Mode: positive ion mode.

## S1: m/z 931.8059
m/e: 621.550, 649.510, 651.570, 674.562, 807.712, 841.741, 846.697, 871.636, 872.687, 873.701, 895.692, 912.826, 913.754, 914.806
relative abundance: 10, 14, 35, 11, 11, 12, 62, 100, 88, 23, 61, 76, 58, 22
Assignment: Ion formula probably C57H107N2O7+. This ion alone may not settle the call. Eluted at 25.7 min.

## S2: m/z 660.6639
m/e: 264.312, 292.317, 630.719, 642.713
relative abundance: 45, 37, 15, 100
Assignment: Composition C44H86NO2+; not identified further. A better scan would help confirm this. Some main peaks are unassigned, so the spectrum may be mixed. Eluted at 26.0 min.

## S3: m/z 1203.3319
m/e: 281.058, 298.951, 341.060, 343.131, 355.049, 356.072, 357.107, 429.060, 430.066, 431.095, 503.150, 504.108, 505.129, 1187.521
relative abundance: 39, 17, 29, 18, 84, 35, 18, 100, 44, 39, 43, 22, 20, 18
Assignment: Reads as siloxane background ion. A better scan would help confirm this. (p = 0.93). Eluted at 25.8 min.

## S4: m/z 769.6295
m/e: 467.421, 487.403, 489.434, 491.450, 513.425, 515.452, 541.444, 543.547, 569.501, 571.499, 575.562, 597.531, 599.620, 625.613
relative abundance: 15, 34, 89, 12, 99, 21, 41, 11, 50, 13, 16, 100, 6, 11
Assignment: Ion formula probably C47H86NaO6+. A better scan would help confirm this. Eluted at 26.1 min.

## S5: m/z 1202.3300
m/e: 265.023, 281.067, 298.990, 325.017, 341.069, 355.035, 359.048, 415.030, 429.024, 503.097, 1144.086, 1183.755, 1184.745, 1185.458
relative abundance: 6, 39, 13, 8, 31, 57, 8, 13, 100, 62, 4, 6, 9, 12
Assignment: Reads as siloxane background ion. A better scan would help confirm this. (p = 0.93). Eluted at 25.9 min.

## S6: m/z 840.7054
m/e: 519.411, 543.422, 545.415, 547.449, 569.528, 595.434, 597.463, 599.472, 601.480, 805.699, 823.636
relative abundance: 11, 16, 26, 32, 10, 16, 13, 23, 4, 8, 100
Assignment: Ion formula probably C53H94NO6+. Some main peaks are unassigned, so the spectrum may be mixed. Eluted at 25.9 min.

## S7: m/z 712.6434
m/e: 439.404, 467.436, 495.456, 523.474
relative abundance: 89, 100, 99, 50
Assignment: Composition C43H86NO6+; not identified further. A better scan would help confirm this. Eluted at 25.9 min.

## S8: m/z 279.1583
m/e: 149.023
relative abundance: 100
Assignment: Ion C16H23O4+, likely [M+H]+ of C16H22O4; structure open. Likely class: Benzene and substituted derivatives. A better scan would help confirm this. (p = 0.90). Eluted at 26.0 min.
Peak assignments: 149.023: C8H5O3+
Chance of each structure for C16H22O4 [M+H]+: Dibutyl phthalate, CCCCOC(=O)c1ccccc1C(=O)OCCCC, p=0.30; Diisobutyl phthalate, CC(C)COC(=O)c1ccccc1C(=O)OCC(C)C, p=0.06; Octyl hydrogen phthalate, CCCCCCCCOC(=O)c1ccccc1C(=O)O, p=0.04; other, p=0.60

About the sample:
Acquired on: LTQ Velos ETD
Run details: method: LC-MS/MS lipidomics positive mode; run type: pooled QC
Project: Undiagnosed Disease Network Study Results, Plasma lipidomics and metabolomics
